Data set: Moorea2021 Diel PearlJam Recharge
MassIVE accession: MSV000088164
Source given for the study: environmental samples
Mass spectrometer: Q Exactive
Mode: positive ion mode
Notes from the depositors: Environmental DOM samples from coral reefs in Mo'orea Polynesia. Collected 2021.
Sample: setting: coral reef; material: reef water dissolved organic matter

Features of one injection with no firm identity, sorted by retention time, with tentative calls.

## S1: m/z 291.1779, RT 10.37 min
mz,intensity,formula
85.1013,5,C6H13+
89.0599,11,
151.0964,5,
175.0577,9,C11H11S+
189.0735,15,C12H13S+
203.0889,19,C13H15S+
217.1045,15,C14H17S+
231.1204,6,C15H19S+
273.1844,6,
291.1773,100,C18H27OS+ precursor
Annotation: Ion formula probably C18H27OS+. A better scan would help confirm this.

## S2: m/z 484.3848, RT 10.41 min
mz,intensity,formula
85.1014,25,C6H13+
89.0599,100,C4H9O2+
117.0910,4,C6H13O2+
133.0861,60,C6H13O3+
141.1643,4,C10H21+
177.1125,16,C8H17O4+
229.2168,10,C14H29O2+
273.2431,8,
327.2018,10,C14H31O8+
467.3586,18,C24H51O8+
Annotation: [M+NH4]+ of C24H50O8; a weak lead is CCCCCCCCCCOCCOCCOCCOCCOCCOCCOCCO or something close to it.
Candidates for C24H50O8 [M+NH4]+, with the chance of each: CCCCCCCCCCOCCOCCOCCOCCOCCOCCOCCO (0.66); something else (0.34)

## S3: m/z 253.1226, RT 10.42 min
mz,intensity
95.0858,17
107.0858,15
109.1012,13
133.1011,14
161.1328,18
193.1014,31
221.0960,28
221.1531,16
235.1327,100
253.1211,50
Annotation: Ion formula C17H17O2+; adduct and structure open. A better scan would help confirm this.

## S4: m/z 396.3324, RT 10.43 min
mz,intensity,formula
85.1014,23,C6H13+
89.0599,100,C4H9O2+
133.0861,54,C6H13O3+
151.0968,5,C6H15O4+
177.1124,10,C8H17O4+
229.2166,7,
239.1492,23,C10H23O6+
379.3059,33,C20H43O6+
Annotation: [M+NH4]+ of C20H42O6; a weak lead is 2-[2-[2-[2-(2-decoxyethoxy)ethoxy]ethoxy]ethoxy]ethanol, CCCCCCCCCCOCCOCCOCCOCCOCCO or something close to it. Class: Organooxygen compounds.
Candidates for C20H42O6 [M+NH4]+, with the chance of each: 2-[2-[2-[2-(2-decoxyethoxy)ethoxy]ethoxy]ethoxy]ethanol, CCCCCCCCCCOCCOCCOCCOCCOCCO (0.51); CCCCC(C)CCCCOCCOCCOCCOCCOCCO (0.06); CCCCCCC(C)CCOCCOCCOCCOCCOCCO (0.05); CC(C)CCCCCCCOCCOCCOCCOCCOCCO (0.04); CCCCCC(C)CCCOCCOCCOCCOCCOCCO (0.04); something else (0.30)

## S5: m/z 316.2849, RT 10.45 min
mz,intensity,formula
88.0759,47,C4H10NO+
106.0864,100,C4H12NO2+
255.2322,21,C16H31O2+
316.2843,18,C18H38NO3+ precursor
Annotation: [M+H]+ of C18H37NO3; a weak lead is N,N-bis(2-hydroxyethyl)tetradecanamide, CCCCCCCCCCCCCC(=O)N(CCO)CCO or something close to it. Class: Fatty Acyls.
Candidates for C18H37NO3 [M+H]+, with the chance of each: N,N-bis(2-hydroxyethyl)tetradecanamide, CCCCCCCCCCCCCC(=O)N(CCO)CCO (0.55); something else (0.45)

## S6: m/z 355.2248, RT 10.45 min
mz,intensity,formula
81.0701,24,C6H9+
83.0858,33,C6H11+
95.0857,43,C7H11+
107.0858,27,C8H11+
109.1014,54,C8H13+
199.0733,98,C11H12NaO2+
255.1359,30,C15H20NaO2+
337.2160,31,
337.2571,24,
355.2250,100,C21H32NaO3+ precursor
Annotation: Ion formula probably C21H32NaO3+. A better scan would help confirm this.

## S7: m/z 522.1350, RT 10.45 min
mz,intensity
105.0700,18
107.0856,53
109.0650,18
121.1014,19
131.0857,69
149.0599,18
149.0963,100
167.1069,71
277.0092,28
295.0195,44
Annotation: By mass alone: 167.1069 C10H15O2+, 149.0963 C10H13O+, 131.0857 C10H11+, 121.1014 C9H13+, 109.0650 C7H9O+, 107.0856 C8H11+, 105.0700 C8H9+. Formula candidates: C18H30NNaO13P+ (score 0.22, explains 100%).

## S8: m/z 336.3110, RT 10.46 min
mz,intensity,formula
81.0701,65,C6H9+
83.0858,34,C6H11+
89.0598,33,
95.0857,85,C7H11+
109.1014,58,C8H13+
133.1013,34,C10H13+
213.1851,89,
245.2267,85,
263.2372,100,
280.2638,90,
Annotation: Ion C18H42NO4+, likely [M+NH4]+ of C18H38O4; structure open.

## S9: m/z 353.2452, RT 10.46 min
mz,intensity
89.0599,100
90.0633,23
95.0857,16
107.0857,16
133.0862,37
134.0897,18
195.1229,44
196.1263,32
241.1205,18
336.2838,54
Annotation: By mass alone: 133.0862 C6H13O3+, 107.0857 C8H11+, 95.0857 C7H11+, 89.0599 C4H9O2+.

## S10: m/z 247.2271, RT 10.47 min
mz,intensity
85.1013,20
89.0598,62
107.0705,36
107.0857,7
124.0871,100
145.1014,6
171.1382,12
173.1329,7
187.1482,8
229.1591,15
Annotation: Ion C14H31O3+, likely [M+H]+ of C14H30O3; structure open.

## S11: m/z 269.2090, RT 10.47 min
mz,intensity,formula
81.0701,52,C6H9+
95.0856,100,C7H11+
107.0855,40,C8H11+
109.1013,76,C8H13+
121.1013,64,C9H13+
123.1170,66,C9H15+
135.1166,51,C10H15+
149.1325,48,C11H17+
219.2103,81,
251.1439,62,
Annotation: Ion C14H30NaO3+, likely [M+Na]+ of C14H30O3; structure open. This ion alone may not settle the call.

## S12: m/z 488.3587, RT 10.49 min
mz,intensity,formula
89.0598,100,
121.0649,62,C8H9O+
133.0860,76,
165.0912,52,C10H13O2+
177.1124,21,
209.1174,19,C12H17O3+
233.1902,29,C16H25O+ (piece *CCOc1ccc(C(C)(C)CC(C)(C)C)cc1)
277.2165,46,
359.2067,83,C18H31O7+ (piece *c1ccc(OCCOCCOCCOCCOCCOCCO)cc1)
471.3320,50,C26H47O7+
Annotation: Likely CC(C)(C)CC(C)(C)c1ccc(OCCOCCOCCOCCOCCOCCO)cc1 (C26H46O7, [M+NH4]+). Class: Benzene and substituted derivatives.
Candidates for C26H46O7 [M+NH4]+, with the chance of each: CC(C)(C)CC(C)(C)c1ccc(OCCOCCOCCOCCOCCOCCO)cc1 (0.78); something else (0.22)

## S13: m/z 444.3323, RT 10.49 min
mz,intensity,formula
89.0598,69,
121.0648,70,C8H9O+
133.0859,54,
165.0911,49,C10H13O2+
199.0730,12,
209.1173,20,C12H17O3+
233.1901,18,C16H25O+ (piece *CCOc1ccc(C(C)(C)CC(C)(C)C)cc1)
277.2164,18,
315.1804,100,C16H27O6+ (piece *c1ccc(OCCOCCOCCOCCOCCO)cc1)
427.3055,29,C24H43O6+
Annotation: Likely CC(C)(C)CC(C)(C)c1ccc(OCCOCCOCCOCCOCCO)cc1 (C24H42O6, [M+NH4]+). Class: Benzene and substituted derivatives.
Candidates for C24H42O6 [M+NH4]+, with the chance of each: CC(C)(C)CC(C)(C)c1ccc(OCCOCCOCCOCCOCCO)cc1 (0.76); something else (0.24)

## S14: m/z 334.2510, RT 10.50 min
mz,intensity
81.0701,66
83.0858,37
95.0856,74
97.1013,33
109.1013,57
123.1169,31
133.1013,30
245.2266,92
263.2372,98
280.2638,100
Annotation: By mass alone: 133.1013 C10H13+, 123.1169 C9H15+, 109.1013 C8H13+, 97.1013 C7H13+, 95.0856 C7H11+, 83.0858 C6H11+, 81.0701 C6H9+.

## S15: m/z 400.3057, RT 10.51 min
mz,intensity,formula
89.0599,33,
93.0700,5,C7H9+
121.0649,49,C8H9O+
133.0861,19,
165.0913,35,C10H13O2+
199.0731,11,
200.0766,6,
209.1175,9,C12H17O3+
271.1543,100,C14H23O5+
383.2796,11,C22H39O5+
Annotation: [M+NH4]+ of C22H38O5; a weak lead is Triton X-45(n=4), CC(C)(C)CC(C)(C)c1ccc(OCCOCCOCCOCCO)cc1 or something close to it.
Candidates for C22H38O5 [M+NH4]+, with the chance of each: Triton X-45(n=4), CC(C)(C)CC(C)(C)c1ccc(OCCOCCOCCOCCO)cc1 (0.35); something else (0.65)

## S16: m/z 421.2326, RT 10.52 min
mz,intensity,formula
81.0700,3,C6H9+
95.0854,3,C7H11+
107.0854,3,C8H11+
133.1010,3,C10H13+
146.9819,24,C2H5NaO4P+
203.0445,3,C6H13NaO4P+
221.0549,9,C6H15NaO5P+
321.1442,24,C12H27NaO6P+
349.2341,3,
421.2322,100,C18H39NaO7P+ precursor
Annotation: Likely Tri(butoxyethyl)phosphate, CCCCOCCOP(=O)(OCCOCCCC)OCCOCCCC (C18H39O7P, [M+Na]+). Class: Organic phosphoric acids and derivatives.
Candidates for C18H39O7P [M+Na]+, with the chance of each: Tri(butoxyethyl)phosphate, CCCCOCCOP(=O)(OCCOCCCC)OCCOCCCC (0.77); tris[2-(2-methylpropoxy)ethyl] phosphate, CC(C)COCCOP(=O)(OCCOCC(C)C)OCCOCC(C)C (0.06); something else (0.17)

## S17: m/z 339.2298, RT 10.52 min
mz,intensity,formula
82.9895,13,H4O3P+
83.0858,6,C6H11+
89.0599,69,C4H9O2+
101.0962,16,C6H13O+
135.0207,8,C4H8O3P+
145.1225,26,C8H17O2+
153.0314,14,C4H10O4P+
163.1331,14,
171.0419,14,C4H12O5P+
227.1046,100,C8H20O5P+
Annotation: Ion formula probably C16H36O5P+.

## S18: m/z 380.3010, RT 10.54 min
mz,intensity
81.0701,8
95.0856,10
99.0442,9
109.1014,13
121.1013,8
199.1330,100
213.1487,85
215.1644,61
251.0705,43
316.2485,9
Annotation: Ion C19H42NO6+, likely [M+NH4]+ of C19H38O6; structure open. Some main peaks are unassigned, so the spectrum may be mixed.

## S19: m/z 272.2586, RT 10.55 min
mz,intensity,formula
81.0701,18,C6H9+
90.0551,12,C3H8NO2+
95.0856,25,C7H11+
109.1013,16,C8H13+
227.1755,19,
240.2324,44,C15H30NO+
254.1636,11,
254.2480,35,C16H32NO+
255.2319,71,C16H31O2+
272.2590,100,C16H34NO2+ precursor
Annotation: Likely Myristoyl Ethanolamide, CCCCCCCCCCCCCC(=O)NCCO or a close isomer (C16H33NO2, [M+H]+).

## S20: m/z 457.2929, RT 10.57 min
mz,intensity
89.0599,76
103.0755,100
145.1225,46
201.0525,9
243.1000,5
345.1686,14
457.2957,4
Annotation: Formula candidates: C21H46O8P+ (score 0.66, explains 98%); C26H42NaO5+ (score 0.12, explains 98%). If right, neutral C21H45O8P, [M+H]+. Assuming C21H46O8P+: assigned ions: 345.1686 C13H30O8P+, 243.1000 C8H20O6P+, 201.0525 C5H14O6P+, 145.1225 C8H17O2+, 103.0755 C5H11O2+, 89.0599 C4H9O2+.

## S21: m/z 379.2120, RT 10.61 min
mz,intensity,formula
111.0077,5,C5H3O3+
129.0183,100,C5H5O4+
130.0217,38,
149.0235,4,C8H5O3+
157.0134,6,C6H5O5+
185.0810,49,C9H13O4+
186.0844,46,
259.1541,7,C13H23O5+
260.1576,15,
Annotation: Ion formula probably C21H31O6+. This ion alone may not settle the call.

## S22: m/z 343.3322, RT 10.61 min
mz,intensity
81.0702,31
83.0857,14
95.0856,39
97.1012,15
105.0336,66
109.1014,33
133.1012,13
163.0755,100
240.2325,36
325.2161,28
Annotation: Formula candidates: C20H43N2O2+ (score 0.60, explains 91%). If right, neutral C20H42N2O2, [M+H]+. Assuming C20H43N2O2+: fragment formulas: 240.2325 C15H30NO+, 133.1012 C10H13+, 109.1014 C8H13+, 97.1012 C7H13+, 95.0856 C7H11+, 83.0857 C6H11+, 81.0702 C6H9+.

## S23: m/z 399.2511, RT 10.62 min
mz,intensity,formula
83.0857,25,C6H11+
95.0856,9,C7H11+
98.9842,17,H4O4P+
101.0963,26,C6H13O+ (piece *CCOCCCC)
107.0856,9,C8H11+
143.0106,15,C2H8O5P+
199.0732,100,C6H16O5P+
296.2953,56,
299.1624,47,C12H28O6P+ (piece *OP(=O)(OCCOCCCC)OCCOCCCC)
399.2527,37,C18H40O7P+ precursor
Annotation: Likely Tri(butoxyethyl)phosphate, CCCCOCCOP(=O)(OCCOCCCC)OCCOCCCC (C18H39O7P, [M+H]+). Class: Organic phosphoric acids and derivatives.
Candidates for C18H39O7P [M+H]+, with the chance of each: Tri(butoxyethyl)phosphate, CCCCOCCOP(=O)(OCCOCCCC)OCCOCCCC (0.90); something else (0.10)

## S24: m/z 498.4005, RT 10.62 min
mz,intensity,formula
81.0703,5,C6H9+
85.1012,13,C6H13+
87.0442,6,C4H7O2+
89.0598,100,C4H9O2+
131.1069,9,C7H15O2+
133.0861,43,C6H13O3+
177.1122,15,C8H17O4+
195.1226,8,C8H19O5+
229.2169,9,C14H29O2+
327.2022,20,C14H31O8+
Annotation: [M+NH4]+ of C25H52O8; a weak lead is CCCCCCCCCCCOCCOCCOCCOCCOCCOCCOCCO or something close to it. Class: Organooxygen compounds.

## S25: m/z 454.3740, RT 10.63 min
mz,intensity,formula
85.1014,34,C6H13+
87.0443,8,C4H7O2+
89.0599,100,C4H9O2+
131.1068,12,C7H15O2+
133.0860,23,C6H13O3+
177.1125,6,C8H17O4+
229.2166,20,C14H29O2+
273.2428,7,
283.1753,6,C12H27O7+
437.3482,11,C23H49O7+
Annotation: [M+NH4]+ of C23H48O7; a weak lead is CCCCCCCCCCCOCCOCCOCCOCCOCCOCCO or something close to it. Class: Organooxygen compounds.

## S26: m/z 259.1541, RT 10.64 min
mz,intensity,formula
97.1013,22,C7H13+
119.0856,21,C9H11+
129.0182,100,C5H5O4+
143.0857,61,C11H11+
145.1011,25,C11H13+
157.1014,53,C12H13+
171.1171,39,
199.1480,28,
213.1635,23,
241.1591,44,
Annotation: Ion C13H23O5+, likely [M+H]+ of C13H22O5; structure open.

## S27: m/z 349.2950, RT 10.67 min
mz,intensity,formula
81.0702,8,C6H9+
83.0858,12,C6H11+
85.1014,64,C6H13+
87.0442,10,C4H7O2+
89.0599,100,
95.0857,7,C7H11+
109.1014,7,C8H13+
133.0862,12,
229.2164,7,C14H29O2+
332.2328,6,
Annotation: Ion C19H41O5+, likely [M+H]+ of C19H40O5; structure open.
Candidates for C19H40O5 [M+H]+, with the chance of each: CCCCCCCCCCOCCOCCOCCOCC(C)O (in silico) (0.08); CCCCCCCCCCOCC(C)OCCOCCOCCO (in silico) (0.03); CCCCCCCCCCOCCOCCOCCOCCCO (in silico) (0.03); something else (0.86)

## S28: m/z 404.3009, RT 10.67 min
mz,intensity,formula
95.0493,13,C6H7O+
95.0858,23,C7H11+
109.1014,15,C8H13+
111.0443,25,C6H7O2+
113.0598,100,C6H9O2+
129.0545,17,C6H9O3+
143.0704,23,C7H11O3+
156.1020,14,C8H14NO2+
161.0812,14,C7H13O4+
199.1324,30,C11H19O3+
Annotation: Ion C21H42NO6+, likely [M+NH4]+ of C21H38O6; structure open.

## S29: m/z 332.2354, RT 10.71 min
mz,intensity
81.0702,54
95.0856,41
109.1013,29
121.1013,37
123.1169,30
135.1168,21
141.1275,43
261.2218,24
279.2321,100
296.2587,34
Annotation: Mass differences fit HCl to 296.2587. By mass alone: 141.1275 C9H17O+, 135.1168 C10H15+, 123.1169 C9H15+, 121.1013 C9H13+, 109.1013 C8H13+, 95.0856 C7H11+, 81.0702 C6H9+.

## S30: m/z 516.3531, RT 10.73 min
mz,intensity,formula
87.0442,52,C4H7O2+
89.0599,19,
103.0391,100,C4H7O3+
121.0649,29,C8H9O+
131.0704,36,C6H11O3+
135.0804,25,C9H11O+
165.0911,25,C10H13O2+
241.1436,32,C13H21O4+
291.2321,20,C19H31O2+
373.1864,26,C18H29O8+
Annotation: [M+NH4]+ of C27H46O8; a weak lead is CCCCCCCCCc1ccc(OCCOCCOCCOCCOCCOCC(=O)O)cc1 or something close to it.
Candidates for C27H46O8 [M+NH4]+, with the chance of each: CCCCCCCCCc1ccc(OCCOCCOCCOCCOCCOCC(=O)O)cc1 (0.42); CCC(C)CCC(CC)c1ccc(OCCOCCOCCOCCOCCOCC(=O)O)cc1 (0.08); something else (0.50)

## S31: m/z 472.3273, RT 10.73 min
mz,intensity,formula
85.1014,27,C6H13+
87.0442,78,C4H7O2+
103.0391,100,C4H7O3+
121.0649,57,C8H9O+
131.0703,27,C6H11O3+
135.0805,50,C9H11O+
165.0913,34,C10H13O2+
177.0912,27,C11H13O2+
197.1173,71,C11H17O3+
329.1597,57,C16H25O7+
Annotation: [M+NH4]+ of C25H42O7; a weak lead is CCCCCCCCCc1ccc(OCCOCCOCCOCCOCC(=O)O)cc1 or something close to it.
Candidates for C25H42O7 [M+NH4]+, with the chance of each: CCCCCCCCCc1ccc(OCCOCCOCCOCCOCC(=O)O)cc1 (0.21); CCC(C)CCC(CC)c1ccc(OCCOCCOCCOCCOCC(=O)O)cc1 (0.09); CCCCCCC(C)(C)c1ccc(OCCOCCOCCOCCOCC(=O)O)cc1 (in silico) (0.05); something else (0.65)

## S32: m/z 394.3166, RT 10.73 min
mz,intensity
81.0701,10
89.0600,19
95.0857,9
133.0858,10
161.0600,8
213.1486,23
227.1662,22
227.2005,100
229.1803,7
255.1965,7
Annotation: Ion formula C20H44NO6+; adduct and structure open. Some main peaks are unassigned, so the spectrum may be mixed.

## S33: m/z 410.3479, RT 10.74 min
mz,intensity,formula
85.1014,17,C6H13+
89.0598,100,
105.0334,5,C7H5O+
133.0860,60,
151.0966,5,C6H15O4+
177.1124,11,
221.1179,9,
239.1490,34,C10H23O6+
243.2322,6,
393.3215,36,C21H45O6+
Annotation: [M+NH4]+ of C21H44O6; a weak lead is 2-[2-[2-[2-(2-undecoxyethoxy)ethoxy]ethoxy]ethoxy]ethanol, CCCCCCCCCCCOCCOCCOCCOCCOCCO or something close to it. Class: Organooxygen compounds.
Candidates for C21H44O6 [M+NH4]+, with the chance of each: 2-[2-[2-[2-(2-undecoxyethoxy)ethoxy]ethoxy]ethoxy]ethanol, CCCCCCCCCCCOCCOCCOCCOCCOCCO (0.65); CC(C)CCCCCCCCOCCOCCOCCOCCOCCO (0.05); something else (0.30)

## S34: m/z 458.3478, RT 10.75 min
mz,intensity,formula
85.1014,19,C6H13+
89.0599,74,
121.0649,69,C8H9O+
133.0860,56,
165.0912,47,C10H13O2+
209.1174,23,C12H17O3+
247.2058,16,C17H27O+
291.2320,17,
315.1806,100,C16H27O6+
441.3214,24,C25H45O6+
Annotation: [M+NH4]+ of C25H44O6; a weak lead is CCCCCCCCCc1ccc(OCCOCCOCCOCCOCCO)cc1 or something close to it.
Candidates for C25H44O6 [M+NH4]+, with the chance of each: CCCCCCC(C)(C)c1ccc(OCCOCCOCCOCCOCCO)cc1 (0.28); CCCCCCCCCc1ccc(OCCOCCOCCOCCOCCO)cc1 (0.14); something else (0.58)
